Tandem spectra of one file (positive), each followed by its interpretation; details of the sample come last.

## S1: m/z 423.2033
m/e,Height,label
43.018,113,C2H3O+
43.053,1000,C3H7+
71.085,864,C5H11+
99.079,151,C6H11O+
105.069,47,C8H9+
133.064,155,C9H9O+
179.070,46,C10H11O3+
ID: Best ion formula, uncertain: C22H31O8+. A better scan would help confirm this. RT 230 s.

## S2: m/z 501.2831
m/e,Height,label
55.053,268,C4H7+
57.070,221,C4H9+
83.011,156,
83.049,1000,C5H7O+
119.081,131,
145.101,257,C11H13+
153.070,244,C12H9+
156.095,304,
158.106,221,
159.115,186,
161.059,205,C10H9O2+
183.116,783,C14H15+
311.119,249,
319.150,257,
ID: Best ion formula, uncertain: C29H41O7+. RT 231 s.

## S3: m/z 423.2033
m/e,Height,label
43.054,164,C3H7+
71.085,458,C5H11+
99.080,1000,C6H11O+
187.131,135,C10H19O3+
191.069,63,C11H11O3+
209.080,164,C11H13O4+
215.127,171,C11H19O4+
235.060,47,C12H11O5+
247.097,57,C14H15O4+
289.103,49,
ID: Best ion formula, uncertain: C22H31O8+. A better scan would help confirm this. RT 230 s.

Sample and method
Organism or sample type: Thapsia garganica
Preparation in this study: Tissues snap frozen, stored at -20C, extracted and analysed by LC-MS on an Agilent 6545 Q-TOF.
Data set: Thapsia Chemical Defense
Tags: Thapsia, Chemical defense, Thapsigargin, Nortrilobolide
